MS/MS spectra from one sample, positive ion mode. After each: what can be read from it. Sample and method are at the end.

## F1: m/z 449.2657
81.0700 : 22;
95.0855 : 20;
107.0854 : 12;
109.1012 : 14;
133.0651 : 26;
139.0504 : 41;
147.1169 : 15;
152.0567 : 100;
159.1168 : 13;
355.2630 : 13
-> Small ions: 159.1168 C12H15+, 147.1169 C11H15+, 109.1012 C8H13+, 107.0854 C8H11+, 95.0855 C7H11+, 81.0700 C6H9+. RT 4.2 min.

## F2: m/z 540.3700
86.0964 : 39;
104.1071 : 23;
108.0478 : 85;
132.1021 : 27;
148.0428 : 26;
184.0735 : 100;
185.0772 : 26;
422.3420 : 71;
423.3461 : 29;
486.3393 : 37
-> Mass differences fit 3 H2O to 486.3393. Small ions: 104.1071 C5H14NO+, 86.0964 C5H12N+. Candidate ion formulas, none certain: C30H54NO5S+ 0.18. RT 4.4 min.

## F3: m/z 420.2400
81.0699 : 27 (C6H9+);
95.0854 : 60 (C7H11+);
107.0855 : 22 (C8H11+);
121.1012 : 40 (C9H13+);
126.0220 : 100 (C2H8NO3S+);
135.1170 : 31 (C10H15+);
277.2153 : 29 (C18H29O2+);
339.2315 : 93;
357.2422 : 62;
384.2201 : 25 (C20H34NO4S+ (2 H2O lost))
-> Tentative composition C20H38NO6S+. A better scan would help confirm this. RT 4.5 min.

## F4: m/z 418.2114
95.0855 : 4 (C7H11+);
109.1012 : 4;
130.0654 : 100 (C9H8N+);
131.0688 : 10;
229.1334 : 14 (C14H17N2O+);
289.1244 : 3;
289.1540 : 65 (C16H21N2O3+);
290.1575 : 13;
301.1538 : 18 (C17H21N2O3+);
302.1576 : 3
-> Ion C25H28N3O3+, likely [M+H]+ of C25H27N3O3; structure open. RT 4.6 min.

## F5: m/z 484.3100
81.0700 : 29 (C6H9+);
95.0865 : 25 (C7H11+);
107.0868 : 22;
123.1185 : 31;
126.0221 : 100 (C2H8NO3S+);
135.1171 : 21 (C10H15+);
141.1277 : 26 (C9H17O+);
323.2728 : 24 (C24H35+);
341.2903 : 21;
466.2986 : 47 (C26H44NO4S+ (H2O lost))
-> Tentative composition C26H46NO5S+. Another ion of the same compound would help confirm this. RT 4.7 min.

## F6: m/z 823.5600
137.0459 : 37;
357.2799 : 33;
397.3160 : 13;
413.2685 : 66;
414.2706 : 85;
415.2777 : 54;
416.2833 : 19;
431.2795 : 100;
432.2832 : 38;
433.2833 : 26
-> Unassigned. RT 4.8 min.

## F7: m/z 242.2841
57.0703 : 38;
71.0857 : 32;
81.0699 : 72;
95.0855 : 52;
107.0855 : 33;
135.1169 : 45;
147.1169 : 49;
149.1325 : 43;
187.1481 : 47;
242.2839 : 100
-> Ion formula C16H36N+; adduct and structure open. RT 5.0 min.

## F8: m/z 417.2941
60.0448 : 15 (C2H6NO+);
95.0854 : 16 (C7H11+);
106.0499 : 54 (C3H8NO3+);
116.0343 : 15 (C4H6NO3+);
119.0857 : 14 (C9H11+);
137.0460 : 14;
145.0609 : 100 (C5H9N2O3+);
237.2211 : 23 (C16H29O+);
312.2526 : 25 (C18H34NO3+);
399.2908 : 18
-> Ion C21H41N2O6+, likely [M+H]+ of C21H40N2O6; structure open. A better scan would help confirm this. RT 5.1 min.
Chance of each structure for C21H40N2O6 [M+H]+: CCCCCCCCCCCCCC(O)CC(=O)NCC(=O)NC(CO)C(=O)O (in silico) (11%); CC(C)CCCCCCCCCCC(O)CC(=O)NCC(=O)NC(CO)C(=O)O (in silico) (4%); something else (85%)

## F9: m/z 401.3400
81.0700 : 49 (C6H9+);
95.0855 : 56 (C7H11+);
109.1012 : 38 (C8H13+);
120.0657 : 44;
135.1171 : 29 (C10H15+);
145.1013 : 30 (C11H13+);
147.1188 : 30;
159.1167 : 30 (C12H15+);
383.3377 : 100;
384.3381 : 41
-> Ion formula C27H45O2+; adduct and structure open. Likely class: Steroids and steroid derivatives. RT 5.1 min.

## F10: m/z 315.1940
57.0703 : 23 (C4H9+);
71.0857 : 21 (C5H11+);
76.0395 : 15;
81.0700 : 14 (C6H9+);
95.0855 : 20 (C7H11+);
187.1119 : 100 (C13H15O+);
188.1153 : 17;
240.0994 : 13;
256.0028 : 38;
315.1950 : 58 (C20H27O3+ (precursor))
-> [M+H]+ of C20H26O3; best candidate, uncertain: CC(C)c1ccc2c(c1)C(=O)CC1C(C)(C(=O)O)CCCC21C. Likely class: Prenol lipids. RT 5.2 min.
Chance of each structure for C20H26O3 [M+H]+: CC(C)c1ccc2c(c1)C(=O)CC1C(C)(C(=O)O)CCCC21C (52%); CC(C)c1ccc2c(c1)C(=O)CC1C(C)(OC=O)CCCC21C (8%); CC(C)c1ccc2c(c1)C(=O)CC1(C)C(C(=O)O)CCCC21C (5%); something else (35%)

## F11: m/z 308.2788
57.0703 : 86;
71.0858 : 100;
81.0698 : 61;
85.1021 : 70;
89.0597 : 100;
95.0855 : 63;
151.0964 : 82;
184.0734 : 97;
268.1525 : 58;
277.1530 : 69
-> Small ions: 95.0855 C7H11+, 89.0597 C4H9O2+, 85.1021 C6H13+, 81.0698 C6H9+, 71.0858 C5H11+, 57.0703 C4H9+. RT 5.2 min.

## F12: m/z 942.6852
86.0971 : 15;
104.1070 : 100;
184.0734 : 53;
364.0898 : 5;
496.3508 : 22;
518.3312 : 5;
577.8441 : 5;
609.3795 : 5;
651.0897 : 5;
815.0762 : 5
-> Small ions: 104.1070 C5H14NO+, 86.0971 C5H12N+. RT 5.2 min.

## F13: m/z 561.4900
57.0703 : 51 (C4H9+);
71.0857 : 63 (C5H11+);
81.0701 : 53 (C6H9+);
87.0440 : 49 (C4H7O2+);
89.0597 : 52;
95.0855 : 58 (C7H11+);
103.0388 : 100 (C4H7O3+);
109.1011 : 37 (C8H13+);
133.0876 : 32;
561.4870 : 79 (C36H65O4+ (precursor))
-> Ion formula C36H65O4+; adduct and structure open. A better scan would help confirm this. RT 5.4 min.
Chance of each structure for C36H66O5 [M+H-H2O]+: CCCCCCC(O)CC=CCCCCCCCC(=O)OC(=O)CCCCCCCC=CCC(O)CCCCCC (3%); CCCCCC=CCC(CCCCCCCCC(=O)O)OC(CC=CCCCCC)CCCCCCCCC(=O)O (3%); CCCCCCC(CC=CCCCCCCCC(=O)O)OC(CC=CCCCCCCCC(=O)O)CCCCCC (3%); CCCCCCC(O)CC=CCCCCCCCC(=O)OC(CC=CCCCCCCCC(=O)O)CCCCCC (3%); something else (88%)

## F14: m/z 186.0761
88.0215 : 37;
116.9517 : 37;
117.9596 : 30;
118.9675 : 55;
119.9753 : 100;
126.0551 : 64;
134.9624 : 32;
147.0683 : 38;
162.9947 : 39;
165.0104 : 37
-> Tentative composition C8H12NO4+. The call may need more than this one scan. Some main peaks are unassigned, so the spectrum may be mixed. RT 5.7 min.

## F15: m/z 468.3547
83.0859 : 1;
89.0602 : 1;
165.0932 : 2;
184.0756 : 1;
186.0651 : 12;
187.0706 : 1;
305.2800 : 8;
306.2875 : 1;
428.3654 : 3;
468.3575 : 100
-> Small ions: 89.0602 C4H9O2+, 83.0859 C6H11+. RT 6.0 min.

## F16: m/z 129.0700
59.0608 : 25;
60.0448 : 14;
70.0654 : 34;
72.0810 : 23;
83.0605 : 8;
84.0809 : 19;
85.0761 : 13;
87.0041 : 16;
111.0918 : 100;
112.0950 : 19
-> Not annotated. RT 7.5 min.

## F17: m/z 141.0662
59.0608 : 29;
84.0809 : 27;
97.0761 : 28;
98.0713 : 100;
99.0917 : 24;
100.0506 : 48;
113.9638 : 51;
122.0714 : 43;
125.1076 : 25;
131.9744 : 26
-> Ion C6H9N2O2+, likely [M+H]+ of C6H8N2O2; structure open. Some main peaks are unassigned, so the spectrum may be mixed. RT 7.7 min.

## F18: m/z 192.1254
109.0761 : 41 (C6H9N2+ (C3H5N3 lost));
110.0714 : 60 (C5H8N3+ (C4H6N2 lost));
134.0713 : 45 (C7H8N3+ (C2H6N2 lost));
135.0458 : 73;
136.0872 : 43 (C7H10N3+ (C2H4N2 lost));
149.0821 : 66 (C7H9N4+ (C2H5N lost));
150.1027 : 65 (C8H12N3+ (CH2N2 lost));
151.0997 : 78;
152.0837 : 46;
192.1257 : 100 (C9H14N5+ (precursor))
-> Ion formula C9H14N5+; adduct and structure open. RT 7.8 min.

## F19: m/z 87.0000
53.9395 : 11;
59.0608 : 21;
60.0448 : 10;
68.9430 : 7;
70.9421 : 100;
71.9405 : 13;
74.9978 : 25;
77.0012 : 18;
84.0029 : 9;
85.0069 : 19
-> Unknown. RT 7.8 min.

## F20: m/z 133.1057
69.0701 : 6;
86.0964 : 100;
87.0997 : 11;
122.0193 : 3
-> Unassigned. RT 8.4 min.

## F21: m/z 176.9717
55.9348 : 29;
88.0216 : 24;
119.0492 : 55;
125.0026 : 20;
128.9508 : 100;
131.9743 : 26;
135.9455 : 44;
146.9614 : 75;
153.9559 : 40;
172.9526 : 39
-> Likely inorganic or metal-containing ion. RT 8.5 min.

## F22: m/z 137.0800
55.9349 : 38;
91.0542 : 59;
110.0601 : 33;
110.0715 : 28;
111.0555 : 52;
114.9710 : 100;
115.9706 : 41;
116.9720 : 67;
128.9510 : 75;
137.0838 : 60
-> Unassigned. RT 8.7 min.

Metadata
Species: Mus musculus
Acquired on: Q Exactive
Health: healthy
Medium: high-fat diet
Genotype: Ldlr knockout
Method: RPLC positive mode Q Exactive
Time: age 14.5 weeks
Treatment: air (control)
Material: feces
Title: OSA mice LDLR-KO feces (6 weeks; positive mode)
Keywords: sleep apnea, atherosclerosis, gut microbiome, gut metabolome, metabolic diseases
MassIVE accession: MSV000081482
